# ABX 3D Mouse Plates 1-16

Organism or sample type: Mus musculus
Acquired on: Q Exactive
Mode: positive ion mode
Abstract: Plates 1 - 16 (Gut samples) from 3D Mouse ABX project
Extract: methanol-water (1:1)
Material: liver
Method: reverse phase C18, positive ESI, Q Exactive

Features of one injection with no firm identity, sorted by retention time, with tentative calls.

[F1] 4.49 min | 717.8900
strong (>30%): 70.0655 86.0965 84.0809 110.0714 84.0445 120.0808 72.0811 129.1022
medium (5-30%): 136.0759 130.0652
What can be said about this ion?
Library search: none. Formula: undetermined. Low-mass fragments fit 136.0759 C8H10NO+, 130.0652 C9H8N+, 129.1022 C6H13N2O+, 120.0808 C8H10N+, 110.0714 C5H8N3+, 86.0965 C5H12N+, 84.0809 C5H10N+, 84.0445 C4H6NO+, 72.0811 C4H10N+, 70.0655 C4H8N+. Possible markers: 136.0759 (tyrosine immonium), 120.0808 (phenylalanine immonium), 110.0714 (histidine immonium).

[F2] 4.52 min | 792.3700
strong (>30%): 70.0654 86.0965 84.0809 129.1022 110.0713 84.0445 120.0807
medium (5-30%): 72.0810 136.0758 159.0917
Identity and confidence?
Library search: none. Formula: undetermined. Low-mass fragments fit 159.0917 C10H11N2+, 136.0758 C8H10NO+, 129.1022 C6H13N2O+, 120.0807 C8H10N+, 110.0713 C5H8N3+, 86.0965 C5H12N+, 84.0809 C5H10N+, 84.0445 C4H6NO+, 72.0810 C4H10N+, 70.0654 C4H8N+. Possible markers: 136.0758 (tyrosine immonium), 120.0807 (phenylalanine immonium), 110.0713 (histidine immonium).

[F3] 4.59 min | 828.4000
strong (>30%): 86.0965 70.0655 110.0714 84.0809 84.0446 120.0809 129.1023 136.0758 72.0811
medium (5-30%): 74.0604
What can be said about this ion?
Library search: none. Formula: undetermined. Low-mass fragments fit 136.0758 C8H10NO+, 129.1023 C6H13N2O+, 120.0809 C8H10N+, 110.0714 C5H8N3+, 86.0965 C5H12N+, 84.0809 C5H10N+, 84.0446 C4H6NO+, 74.0604 C3H8NO+, 72.0811 C4H10N+, 70.0655 C4H8N+. Possible markers: 136.0758 (tyrosine immonium), 120.0809 (phenylalanine immonium), 110.0714 (histidine immonium).

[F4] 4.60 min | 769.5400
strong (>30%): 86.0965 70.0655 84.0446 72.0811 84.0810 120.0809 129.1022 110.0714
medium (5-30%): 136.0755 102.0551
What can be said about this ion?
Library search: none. Formula: undetermined. Low-mass fragments fit 136.0755 C8H10NO+, 129.1022 C6H13N2O+, 120.0809 C8H10N+, 110.0714 C5H8N3+, 102.0551 C4H8NO2+, 86.0965 C5H12N+, 84.0810 C5H10N+, 84.0446 C4H6NO+, 72.0811 C4H10N+, 70.0655 C4H8N+. Possible markers: 136.0755 (tyrosine immonium), 120.0809 (phenylalanine immonium), 110.0714 (histidine immonium).

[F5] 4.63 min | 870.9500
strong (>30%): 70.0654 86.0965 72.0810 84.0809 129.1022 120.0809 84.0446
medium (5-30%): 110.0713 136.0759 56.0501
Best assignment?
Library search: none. Formula: undetermined. Low-mass fragments fit 136.0759 C8H10NO+, 129.1022 C6H13N2O+, 120.0809 C8H10N+, 110.0713 C5H8N3+, 86.0965 C5H12N+, 84.0809 C5H10N+, 84.0446 C4H6NO+, 72.0810 C4H10N+, 70.0654 C4H8N+, 56.0501 C3H6N+. Possible markers: 136.0759 (tyrosine immonium), 120.0809 (phenylalanine immonium), 110.0713 (histidine immonium).

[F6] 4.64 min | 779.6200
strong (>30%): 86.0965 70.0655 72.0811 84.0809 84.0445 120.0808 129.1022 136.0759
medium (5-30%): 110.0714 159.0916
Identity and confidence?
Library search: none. Formula: undetermined. Low-mass fragments fit 159.0916 C10H11N2+, 136.0759 C8H10NO+, 129.1022 C6H13N2O+, 120.0808 C8H10N+, 110.0714 C5H8N3+, 86.0965 C5H12N+, 84.0809 C5H10N+, 84.0445 C4H6NO+, 72.0811 C4H10N+, 70.0655 C4H8N+. Possible markers: 136.0759 (tyrosine immonium), 120.0808 (phenylalanine immonium), 110.0714 (histidine immonium).

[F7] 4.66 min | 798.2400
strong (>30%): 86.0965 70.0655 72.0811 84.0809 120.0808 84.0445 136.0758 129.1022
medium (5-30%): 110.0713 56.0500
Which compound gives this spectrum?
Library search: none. Formula: undetermined. Low-mass fragments fit 136.0758 C8H10NO+, 129.1022 C6H13N2O+, 120.0808 C8H10N+, 110.0713 C5H8N3+, 86.0965 C5H12N+, 84.0809 C5H10N+, 84.0445 C4H6NO+, 72.0811 C4H10N+, 70.0655 C4H8N+, 56.0500 C3H6N+. Possible markers: 136.0758 (tyrosine immonium), 120.0808 (phenylalanine immonium), 86.0965 (leucine or isoleucine immonium).

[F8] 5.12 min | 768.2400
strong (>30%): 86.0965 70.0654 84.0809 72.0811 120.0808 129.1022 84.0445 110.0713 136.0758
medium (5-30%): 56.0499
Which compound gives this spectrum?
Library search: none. Formula: undetermined. Low-mass fragments fit 136.0758 C8H10NO+, 129.1022 C6H13N2O+, 120.0808 C8H10N+, 110.0713 C5H8N3+, 86.0965 C5H12N+, 84.0809 C5H10N+, 84.0445 C4H6NO+, 72.0811 C4H10N+, 70.0654 C4H8N+, 56.0499 C3H6N+. Possible markers: 136.0758 (tyrosine immonium), 120.0808 (phenylalanine immonium), 110.0713 (histidine immonium).

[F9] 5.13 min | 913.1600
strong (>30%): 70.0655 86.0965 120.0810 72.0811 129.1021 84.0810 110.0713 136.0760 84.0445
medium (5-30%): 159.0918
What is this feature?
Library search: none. Formula: undetermined. Low-mass fragments fit 159.0918 C10H11N2+, 136.0760 C8H10NO+, 129.1021 C6H13N2O+, 120.0810 C8H10N+, 110.0713 C5H8N3+, 86.0965 C5H12N+, 84.0810 C5H10N+, 84.0445 C4H6NO+, 72.0811 C4H10N+, 70.0655 C4H8N+. Possible markers: 159.0918 (tryptophan immonium), 136.0760 (tyrosine immonium), 120.0810 (phenylalanine immonium).

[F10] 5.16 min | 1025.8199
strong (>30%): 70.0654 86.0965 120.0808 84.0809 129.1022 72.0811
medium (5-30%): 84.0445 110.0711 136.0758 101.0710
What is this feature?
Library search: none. Formula: undetermined. Low-mass fragments fit 136.0758 C8H10NO+, 129.1022 C6H13N2O+, 120.0808 C8H10N+, 110.0711 C5H8N3+, 101.0710 C4H9N2O+, 86.0965 C5H12N+, 84.0809 C5H10N+, 84.0445 C4H6NO+, 72.0811 C4H10N+, 70.0654 C4H8N+. Possible markers: 136.0758 (tyrosine immonium), 120.0808 (phenylalanine immonium), 110.0711 (histidine immonium).

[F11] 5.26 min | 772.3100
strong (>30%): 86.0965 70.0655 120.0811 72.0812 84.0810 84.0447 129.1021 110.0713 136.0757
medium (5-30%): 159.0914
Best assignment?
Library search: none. Formula: undetermined. Low-mass fragments fit 159.0914 C10H11N2+, 136.0757 C8H10NO+, 129.1021 C6H13N2O+, 120.0811 C8H10N+, 110.0713 C5H8N3+, 86.0965 C5H12N+, 84.0810 C5H10N+, 84.0447 C4H6NO+, 72.0812 C4H10N+, 70.0655 C4H8N+. Possible markers: 136.0757 (tyrosine immonium), 120.0811 (phenylalanine immonium), 110.0713 (histidine immonium).

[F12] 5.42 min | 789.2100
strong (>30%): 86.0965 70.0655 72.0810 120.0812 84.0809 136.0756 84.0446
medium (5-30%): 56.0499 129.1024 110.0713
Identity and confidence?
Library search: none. Formula: undetermined. Low-mass fragments fit 136.0756 C8H10NO+, 129.1024 C6H13N2O+, 120.0812 C8H10N+, 110.0713 C5H8N3+, 86.0965 C5H12N+, 84.0809 C5H10N+, 84.0446 C4H6NO+, 72.0810 C4H10N+, 70.0655 C4H8N+, 56.0499 C3H6N+. Possible markers: 136.0756 (tyrosine immonium), 120.0812 (phenylalanine immonium), 86.0965 (leucine or isoleucine immonium).

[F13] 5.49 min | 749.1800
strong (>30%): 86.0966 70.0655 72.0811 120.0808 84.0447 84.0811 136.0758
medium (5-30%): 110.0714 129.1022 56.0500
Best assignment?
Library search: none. Formula: undetermined. Low-mass fragments fit 136.0758 C8H10NO+, 129.1022 C6H13N2O+, 120.0808 C8H10N+, 110.0714 C5H8N3+, 86.0966 C5H12N+, 84.0811 C5H10N+, 84.0447 C4H6NO+, 72.0811 C4H10N+, 70.0655 C4H8N+, 56.0500 C3H6N+. Possible markers: 136.0758 (tyrosine immonium), 120.0808 (phenylalanine immonium), 110.0714 (histidine immonium).

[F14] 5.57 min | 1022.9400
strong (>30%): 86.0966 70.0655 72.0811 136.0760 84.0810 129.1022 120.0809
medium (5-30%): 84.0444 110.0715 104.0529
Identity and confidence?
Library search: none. Formula: undetermined. Low-mass fragments fit 136.0760 C8H10NO+, 129.1022 C6H13N2O+, 120.0809 C8H10N+, 110.0715 C5H8N3+, 86.0966 C5H12N+, 84.0810 C5H10N+, 84.0444 C4H6NO+, 72.0811 C4H10N+, 70.0655 C4H8N+. Possible markers: 136.0760 (tyrosine immonium), 120.0809 (phenylalanine immonium), 110.0715 (histidine immonium).

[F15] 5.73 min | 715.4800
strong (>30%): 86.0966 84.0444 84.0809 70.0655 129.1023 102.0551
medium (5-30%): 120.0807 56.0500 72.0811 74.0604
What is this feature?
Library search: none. Formula: undetermined. Low-mass fragments fit 129.1023 C6H13N2O+, 120.0807 C8H10N+, 102.0551 C4H8NO2+, 86.0966 C5H12N+, 84.0809 C5H10N+, 84.0444 C4H6NO+, 74.0604 C3H8NO+, 72.0811 C4H10N+, 70.0655 C4H8N+, 56.0500 C3H6N+. Possible markers: 120.0807 (phenylalanine immonium), 86.0966 (leucine or isoleucine immonium), 84.0809 (lysine or pipecolate immonium).

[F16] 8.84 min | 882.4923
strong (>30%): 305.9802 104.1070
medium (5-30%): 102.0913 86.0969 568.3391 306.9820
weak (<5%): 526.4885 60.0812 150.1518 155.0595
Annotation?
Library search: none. Formula: undetermined. Low-mass fragments fit 104.1070 C5H14NO+, 102.0913 C5H12NO+, 86.0969 C5H12N+. Possible markers: 104.1070 (choline).

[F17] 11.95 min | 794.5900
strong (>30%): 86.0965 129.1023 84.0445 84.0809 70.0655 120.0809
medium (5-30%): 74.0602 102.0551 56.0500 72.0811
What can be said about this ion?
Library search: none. Formula: undetermined. Low-mass fragments fit 129.1023 C6H13N2O+, 120.0809 C8H10N+, 102.0551 C4H8NO2+, 86.0965 C5H12N+, 84.0809 C5H10N+, 84.0445 C4H6NO+, 74.0602 C3H8NO+, 72.0811 C4H10N+, 70.0655 C4H8N+, 56.0500 C3H6N+. Possible markers: 120.0809 (phenylalanine immonium), 86.0965 (leucine or isoleucine immonium), 84.0809 (lysine or pipecolate immonium).
